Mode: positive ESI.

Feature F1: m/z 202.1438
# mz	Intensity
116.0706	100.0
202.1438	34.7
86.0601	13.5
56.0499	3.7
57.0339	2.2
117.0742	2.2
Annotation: Ion formula probably C10H20NO3+. This scan alone may not settle the call. Observed at 2.0 min.
Peak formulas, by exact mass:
  m/z 86.0601 C4H8NO+
  m/z 116.0706 C5H10NO2+ (loss of C5H10O)
  m/z 202.1438 C10H20NO3+ precursor

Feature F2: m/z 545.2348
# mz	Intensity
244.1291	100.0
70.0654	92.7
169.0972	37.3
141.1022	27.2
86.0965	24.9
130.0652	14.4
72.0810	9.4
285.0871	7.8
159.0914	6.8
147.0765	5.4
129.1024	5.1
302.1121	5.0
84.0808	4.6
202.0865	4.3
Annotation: Fragments with one fitting formula: 159.0914 C10H11N2+, 147.0765 C5H11N2O3+, 130.0652 C9H8N+, 129.1024 C6H13N2O+, 86.0965 C5H12N+, 72.0810 C4H10N+, 70.0654 C4H8N+. Commonly read as 86.0965 (leucine or isoleucine immonium), 70.0654 (proline immonium), though other structures fit. No formula scored well. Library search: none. Observed at 1.7 min.

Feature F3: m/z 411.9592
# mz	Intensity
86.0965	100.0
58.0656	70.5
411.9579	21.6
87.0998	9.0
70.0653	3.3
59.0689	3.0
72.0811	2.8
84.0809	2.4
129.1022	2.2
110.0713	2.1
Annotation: Fragments with one fitting formula: 86.0965 C5H12N+, 58.0656 C3H8N+. Commonly read as 86.0965 (leucine or isoleucine immonium), though other structures fit. No formula scored well. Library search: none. Observed at 1.6 min.

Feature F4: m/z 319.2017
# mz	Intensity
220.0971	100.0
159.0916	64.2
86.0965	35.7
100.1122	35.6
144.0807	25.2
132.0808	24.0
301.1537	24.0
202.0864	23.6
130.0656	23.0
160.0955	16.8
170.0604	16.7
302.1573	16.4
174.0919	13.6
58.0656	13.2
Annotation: Fragments with one fitting formula: 159.0916 C10H11N2+, 144.0807 C10H10N+, 132.0808 C9H10N+, 130.0656 C9H8N+, 100.1122 C6H14N+, 86.0965 C5H12N+, 58.0656 C3H8N+. Commonly read as 159.0916 (tryptophan immonium), 130.0656 (indole methylene), 86.0965 (leucine or isoleucine immonium), though other structures fit. Tentative formulas, best first: C18H27N2O3+, score 0.30. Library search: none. Observed at 2.1 min.

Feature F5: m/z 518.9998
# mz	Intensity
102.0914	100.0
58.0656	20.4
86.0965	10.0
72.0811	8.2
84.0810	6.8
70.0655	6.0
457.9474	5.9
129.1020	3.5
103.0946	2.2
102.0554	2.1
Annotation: Fragments with one fitting formula: 86.0965 C5H12N+, 84.0810 C5H10N+, 72.0811 C4H10N+, 70.0655 C4H8N+, 58.0656 C3H8N+. No formula scored well. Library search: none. Observed at 1.6 min.

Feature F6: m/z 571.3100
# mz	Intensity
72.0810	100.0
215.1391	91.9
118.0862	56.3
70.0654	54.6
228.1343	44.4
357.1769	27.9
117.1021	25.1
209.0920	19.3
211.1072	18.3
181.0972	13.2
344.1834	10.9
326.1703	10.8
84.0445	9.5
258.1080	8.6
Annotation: Fragments with one fitting formula: 118.0862 C5H12NO2+, 117.1021 C5H13N2O+, 84.0445 C4H6NO+, 72.0810 C4H10N+, 70.0654 C4H8N+. Commonly read as 70.0654 (proline immonium), though other structures fit. No formula scored well. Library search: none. Observed at 1.5 min.

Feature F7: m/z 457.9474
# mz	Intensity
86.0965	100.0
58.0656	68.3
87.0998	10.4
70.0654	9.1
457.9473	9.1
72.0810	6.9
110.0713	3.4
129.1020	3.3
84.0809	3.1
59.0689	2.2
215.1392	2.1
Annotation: Fragments with one fitting formula: 86.0965 C5H12N+, 72.0810 C4H10N+, 70.0654 C4H8N+, 58.0656 C3H8N+. Commonly read as 86.0965 (leucine or isoleucine immonium), though other structures fit. No formula scored well. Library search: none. Observed at 1.7 min.

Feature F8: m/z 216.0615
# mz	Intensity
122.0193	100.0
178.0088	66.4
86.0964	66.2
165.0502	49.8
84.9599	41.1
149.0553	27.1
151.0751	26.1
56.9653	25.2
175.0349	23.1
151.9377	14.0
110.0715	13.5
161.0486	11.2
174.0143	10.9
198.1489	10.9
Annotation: Precursor loses C3H6 to 174.0143. No formula scored well. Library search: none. Observed at 1.2 min.

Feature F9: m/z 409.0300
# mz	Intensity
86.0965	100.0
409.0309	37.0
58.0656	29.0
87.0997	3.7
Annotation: Fragments with one fitting formula: 86.0965 C5H12N+, 58.0656 C3H8N+. Commonly read as 86.0965 (leucine or isoleucine immonium), though other structures fit. Tentative formulas, best first: C18H19BrClN2O2+, score 0.09. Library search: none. Observed at 1.6 min.

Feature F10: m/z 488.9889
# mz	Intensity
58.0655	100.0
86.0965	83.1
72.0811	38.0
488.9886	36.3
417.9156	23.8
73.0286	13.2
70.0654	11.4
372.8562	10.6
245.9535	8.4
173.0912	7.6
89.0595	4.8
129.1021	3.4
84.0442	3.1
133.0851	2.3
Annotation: Fragments with one fitting formula: 86.0965 C5H12N+, 73.0286 C3H5O2+, 72.0811 C4H10N+, 70.0654 C4H8N+, 58.0655 C3H8N+. Commonly read as 86.0965 (leucine or isoleucine immonium), though other structures fit. Tentative formulas, best first: C16H13N2O12S2+, score 0.41. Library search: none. Observed at 1.3 min.

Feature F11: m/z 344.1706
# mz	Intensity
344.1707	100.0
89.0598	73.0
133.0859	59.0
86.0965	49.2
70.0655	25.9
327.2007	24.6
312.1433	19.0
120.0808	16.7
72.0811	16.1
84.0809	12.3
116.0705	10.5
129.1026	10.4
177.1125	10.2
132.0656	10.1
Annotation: Tentative formulas, best first: C16H26NO7+, score 0.70. Under C16H26NO7+: assigned ions: 312.1433 C15H22NO6+, 177.1125 C8H17O4+, 133.0859 C6H13O3+, 132.0656 C5H10NO3+, 120.0808 C8H10N+, 116.0705 C5H10NO2+, 89.0598 C4H9O2+, 86.0965 C5H12N+, 84.0809 C5H10N+, 72.0811 C4H10N+, 70.0655 C4H8N+. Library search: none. Observed at 1.8 min.

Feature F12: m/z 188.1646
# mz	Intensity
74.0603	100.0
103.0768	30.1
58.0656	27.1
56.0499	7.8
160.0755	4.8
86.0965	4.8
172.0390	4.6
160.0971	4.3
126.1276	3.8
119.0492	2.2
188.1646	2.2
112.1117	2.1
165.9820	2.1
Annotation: C10H22NO2+; most likely C10H21NO2 as [M+H]+. No structure assigned. Observed at 1.8 min.
Peak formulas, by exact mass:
  m/z 56.0499 C3H6N+
  m/z 58.0656 C3H8N+
  m/z 74.0603 C3H8NO+
  m/z 86.0965 C5H12N+
  m/z 188.1646 C10H22NO2+ precursor

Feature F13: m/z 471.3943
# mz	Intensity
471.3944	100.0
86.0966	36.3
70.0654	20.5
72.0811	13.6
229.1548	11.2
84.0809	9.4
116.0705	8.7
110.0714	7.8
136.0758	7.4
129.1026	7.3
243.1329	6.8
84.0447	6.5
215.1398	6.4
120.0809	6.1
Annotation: Ion formula probably C30H51N2O2+. Observed at 2.1 min.
Peak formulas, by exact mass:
  m/z 70.0654 C4H8N+
  m/z 72.0811 C4H10N+
  m/z 84.0447 C4H6NO+
  m/z 84.0809 C5H10N+
  m/z 86.0966 C5H12N+
  m/z 116.0705 C5H10NO2+
  m/z 120.0809 C8H10N+
  m/z 129.1026 C6H13N2O+
  m/z 136.0758 C8H10NO+
  m/z 471.3944 C30H51N2O2+ precursor
Possible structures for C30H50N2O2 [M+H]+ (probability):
  Petrosin, CC1CN2CCCC3CCCCCC4C(=O)C(C)CN5CCCC(CCCCCC(C1=O)C32)C45 (0.23)
  none of these (0.77)

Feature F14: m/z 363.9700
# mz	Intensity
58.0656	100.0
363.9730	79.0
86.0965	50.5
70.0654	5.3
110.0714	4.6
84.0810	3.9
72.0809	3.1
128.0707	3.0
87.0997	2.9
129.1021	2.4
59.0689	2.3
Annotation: Fragments with one fitting formula: 86.0965 C5H12N+, 70.0654 C4H8N+, 58.0656 C3H8N+. Commonly read as 86.0965 (leucine or isoleucine immonium), though other structures fit. No formula scored well. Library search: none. Observed at 1.5 min.

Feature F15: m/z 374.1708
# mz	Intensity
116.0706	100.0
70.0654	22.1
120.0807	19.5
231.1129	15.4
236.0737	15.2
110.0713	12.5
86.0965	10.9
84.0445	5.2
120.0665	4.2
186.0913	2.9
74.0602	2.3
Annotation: Tentatively O=C1CCC(C(=O)NC(Cc2ccccc2)C(=O)N2CCCC2C(=O)O)N1 or a related isomer (C19H23N3O5, [M+H]+). Observed at 2.2 min.
Peak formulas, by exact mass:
  m/z 70.0654 C4H8N+
  m/z 84.0445 C4H6NO+
  m/z 86.0965 C5H12N+
  m/z 110.0713 C5H8N3+
  m/z 116.0706 C5H10NO2+
  m/z 120.0665 C4H10NO3+
  m/z 120.0807 C8H10N+
  m/z 231.1129 C13H15N2O2+
Possible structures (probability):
  O=C1CCC(C(=O)NC(Cc2ccccc2)C(=O)N2CCCC2C(=O)O)N1 as [M+H]+ (0.59)
  Glu-Phe-Pro, NC(CCC(=O)O)C(=O)NC(Cc1ccccc1)C(=O)N1CCCC1C(=O)O as [M+H-H2O]+ (0.08)
  none of these (0.33)

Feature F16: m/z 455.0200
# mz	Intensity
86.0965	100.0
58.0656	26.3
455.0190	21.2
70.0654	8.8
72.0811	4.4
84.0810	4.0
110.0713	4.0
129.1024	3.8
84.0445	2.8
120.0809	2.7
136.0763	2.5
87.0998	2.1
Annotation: Fragments with one fitting formula: 86.0965 C5H12N+, 70.0654 C4H8N+, 58.0656 C3H8N+. Commonly read as 86.0965 (leucine or isoleucine immonium), though other structures fit. No formula scored well. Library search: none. Observed at 1.8 min.

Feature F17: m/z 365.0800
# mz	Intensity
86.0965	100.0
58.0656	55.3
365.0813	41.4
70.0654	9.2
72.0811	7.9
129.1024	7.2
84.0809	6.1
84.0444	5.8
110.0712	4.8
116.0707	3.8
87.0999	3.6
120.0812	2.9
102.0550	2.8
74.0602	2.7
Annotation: Tentative formulas, best first: C16H17N2O6S+, score 0.57; C19H14ClN4O2+, score 0.18; C12H17N2O11+, score 0.16. The first would be C16H16N2O6S as [M+H]+. Under C16H17N2O6S+: fragments: 84.0809 C5H10N+, 84.0444 C4H6NO+, 72.0811 C4H10N+, 70.0654 C4H8N+, 58.0656 C3H8N+. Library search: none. Observed at 1.5 min.

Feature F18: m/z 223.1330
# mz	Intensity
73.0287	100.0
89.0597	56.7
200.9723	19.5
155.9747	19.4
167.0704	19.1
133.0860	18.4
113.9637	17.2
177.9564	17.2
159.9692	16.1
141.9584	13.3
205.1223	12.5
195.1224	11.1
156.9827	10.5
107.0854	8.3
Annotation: C13H19O3+; most likely C13H18O3 as [M+H]+. No structure assigned. Observed at 2.1 min.
Peak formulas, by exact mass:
  m/z 73.0287 C3H5O2+
  m/z 107.0854 C8H11+
  m/z 167.0704 C9H11O3+ (loss of C4H8)
  m/z 205.1223 C13H17O2+ (loss of H2O)

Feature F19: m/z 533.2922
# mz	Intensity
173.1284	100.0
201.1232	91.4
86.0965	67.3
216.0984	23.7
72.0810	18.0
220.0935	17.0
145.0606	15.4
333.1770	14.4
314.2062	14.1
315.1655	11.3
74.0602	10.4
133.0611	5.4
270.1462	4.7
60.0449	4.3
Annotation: Fragments with one fitting formula: 145.0606 C5H9N2O3+, 86.0965 C5H12N+, 74.0602 C3H8NO+, 72.0810 C4H10N+. Commonly read as 86.0965 (leucine or isoleucine immonium), though other structures fit. No formula scored well. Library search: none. Observed at 1.4 min.

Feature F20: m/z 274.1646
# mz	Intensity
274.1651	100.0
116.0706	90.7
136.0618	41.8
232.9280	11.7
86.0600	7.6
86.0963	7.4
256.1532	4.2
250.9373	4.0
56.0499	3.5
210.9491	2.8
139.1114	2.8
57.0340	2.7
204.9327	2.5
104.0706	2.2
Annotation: C13H24NO5+; most likely C13H23NO5 as [M+H]+. No structure assigned. This scan alone may not settle the call. Observed at 2.2 min.
Peak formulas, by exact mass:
  m/z 86.0600 C4H8NO+
  m/z 86.0963 C5H12N+
  m/z 116.0706 C5H10NO2+
  m/z 256.1532 C13H22NO4+ (loss of H2O)
  m/z 274.1651 C13H24NO5+ precursor

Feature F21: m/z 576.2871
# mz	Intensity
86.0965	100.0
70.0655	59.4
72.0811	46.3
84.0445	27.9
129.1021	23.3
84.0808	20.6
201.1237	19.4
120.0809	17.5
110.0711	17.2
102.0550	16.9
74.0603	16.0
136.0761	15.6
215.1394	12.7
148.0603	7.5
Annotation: C24H42N5O11+; most likely C24H41N5O11 as [M+H]+. No structure assigned. This scan alone may not settle the call. Observed at 1.6 min.
Peak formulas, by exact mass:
  m/z 70.0655 C4H8N+
  m/z 72.0811 C4H10N+
  m/z 74.0603 C3H8NO+
  m/z 84.0445 C4H6NO+
  m/z 84.0808 C5H10N+
  m/z 86.0965 C5H12N+
  m/z 102.0550 C4H8NO2+
  m/z 110.0711 C5H8N3+
  m/z 120.0809 C8H10N+
  m/z 129.1021 C6H13N2O+
  m/z 136.0761 C8H10NO+
  m/z 148.0603 C5H10NO4+
  m/z 201.1237 C9H17N2O3+
  m/z 215.1394 C10H19N2O3+

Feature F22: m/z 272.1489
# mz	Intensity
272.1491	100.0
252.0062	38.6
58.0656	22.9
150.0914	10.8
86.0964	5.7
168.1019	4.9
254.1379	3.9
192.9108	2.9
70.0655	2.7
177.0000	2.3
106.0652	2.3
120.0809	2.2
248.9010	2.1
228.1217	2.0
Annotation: Precursor loses H2O to 254.1379. Fragments with one fitting formula: 120.0809 C8H10N+, 106.0652 C7H8N+, 86.0964 C5H12N+, 70.0655 C4H8N+, 58.0656 C3H8N+. No formula scored well. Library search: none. Observed at 1.6 min.

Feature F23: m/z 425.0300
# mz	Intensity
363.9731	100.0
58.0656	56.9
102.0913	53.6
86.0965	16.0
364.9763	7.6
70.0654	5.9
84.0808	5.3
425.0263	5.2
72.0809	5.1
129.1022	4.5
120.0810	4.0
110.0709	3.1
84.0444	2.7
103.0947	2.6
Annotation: Fragments with one fitting formula: 86.0965 C5H12N+, 84.0808 C5H10N+, 72.0809 C4H10N+, 70.0654 C4H8N+, 58.0656 C3H8N+. Commonly read as 86.0965 (leucine or isoleucine immonium), though other structures fit. No formula scored well. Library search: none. Observed at 1.5 min.

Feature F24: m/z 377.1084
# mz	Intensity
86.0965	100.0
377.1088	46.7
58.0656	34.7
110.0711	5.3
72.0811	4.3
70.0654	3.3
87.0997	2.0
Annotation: Tentative formulas, best first: C16H17N4O7+, score 0.59. The first would be C16H16N4O7 as [M+H]+. Under C16H17N4O7+: peaks explained: 110.0711 C5H8N3+, 72.0811 C4H10N+, 58.0656 C3H8N+. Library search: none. Observed at 1.3 min.

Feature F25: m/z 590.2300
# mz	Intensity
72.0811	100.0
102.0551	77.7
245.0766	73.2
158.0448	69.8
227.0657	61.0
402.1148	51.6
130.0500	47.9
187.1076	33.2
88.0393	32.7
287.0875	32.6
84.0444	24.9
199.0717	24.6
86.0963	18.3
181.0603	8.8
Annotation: Fragments with one fitting formula: 130.0500 C5H8NO3+, 102.0551 C4H8NO2+, 88.0393 C3H6NO2+, 86.0963 C5H12N+, 84.0444 C4H6NO+, 72.0811 C4H10N+. Commonly read as 86.0963 (leucine or isoleucine immonium), 84.0444 (glutamate or glutamine fragment), though other structures fit. No formula scored well. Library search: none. Observed at 1.4 min.

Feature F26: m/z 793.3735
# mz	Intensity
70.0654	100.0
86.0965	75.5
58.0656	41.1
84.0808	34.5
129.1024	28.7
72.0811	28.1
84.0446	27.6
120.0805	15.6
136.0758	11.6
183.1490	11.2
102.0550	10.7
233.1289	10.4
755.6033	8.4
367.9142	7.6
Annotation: Fragments with one fitting formula: 136.0758 C8H10NO+, 129.1024 C6H13N2O+, 120.0805 C8H10N+, 102.0550 C4H8NO2+, 86.0965 C5H12N+, 84.0808 C5H10N+, 84.0446 C4H6NO+, 72.0811 C4H10N+, 70.0654 C4H8N+, 58.0656 C3H8N+. Commonly read as 120.0805 (phenylalanine immonium), 86.0965 (leucine or isoleucine immonium), 84.0808 (lysine or pipecolate immonium), though other structures fit. No formula scored well. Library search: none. Observed at 2.0 min.

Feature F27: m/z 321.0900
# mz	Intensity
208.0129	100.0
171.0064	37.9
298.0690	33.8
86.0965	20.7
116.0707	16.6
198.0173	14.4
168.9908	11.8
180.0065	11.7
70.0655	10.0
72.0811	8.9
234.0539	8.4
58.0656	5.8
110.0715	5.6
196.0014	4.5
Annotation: Fragments with one fitting formula: 116.0707 C5H10NO2+, 86.0965 C5H12N+, 72.0811 C4H10N+, 70.0655 C4H8N+, 58.0656 C3H8N+. Commonly read as 86.0965 (leucine or isoleucine immonium), though other structures fit. No formula scored well. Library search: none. Observed at 1.1 min.

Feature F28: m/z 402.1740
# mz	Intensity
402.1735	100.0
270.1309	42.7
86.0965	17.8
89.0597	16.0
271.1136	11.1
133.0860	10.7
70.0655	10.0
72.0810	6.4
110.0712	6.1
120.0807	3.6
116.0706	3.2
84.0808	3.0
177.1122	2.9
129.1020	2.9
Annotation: Fragments with one fitting formula: 120.0807 C8H10N+, 116.0706 C5H10NO2+, 89.0597 C4H9O2+, 86.0965 C5H12N+, 84.0808 C5H10N+, 72.0810 C4H10N+, 70.0655 C4H8N+. Commonly read as 89.0597 (polyethylene glycol unit), 86.0965 (leucine or isoleucine immonium), 70.0655 (proline immonium), though other structures fit. No formula scored well. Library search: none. Observed at 1.9 min.

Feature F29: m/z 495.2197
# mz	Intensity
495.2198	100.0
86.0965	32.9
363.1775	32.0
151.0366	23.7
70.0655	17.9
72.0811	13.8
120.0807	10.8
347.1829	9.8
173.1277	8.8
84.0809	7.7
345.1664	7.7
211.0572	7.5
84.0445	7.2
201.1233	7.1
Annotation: Precursor loses C5H8O4 to 363.1775. Fragments with one fitting formula: 120.0807 C8H10N+, 86.0965 C5H12N+, 84.0809 C5H10N+, 84.0445 C4H6NO+, 72.0811 C4H10N+, 70.0655 C4H8N+. Commonly read as 120.0807 (phenylalanine immonium), 86.0965 (leucine or isoleucine immonium), 84.0809 (lysine or pipecolate immonium), though other structures fit. No formula scored well. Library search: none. Observed at 2.2 min.

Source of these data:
Source given for the study: environmental samples
Acquired on: Q Exactive
Preparation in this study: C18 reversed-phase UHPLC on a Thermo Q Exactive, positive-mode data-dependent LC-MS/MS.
Run details: method: C18 reversed-phase UHPLC, Q Exactive, positive mode
Study: EMP 500 Metabolomics
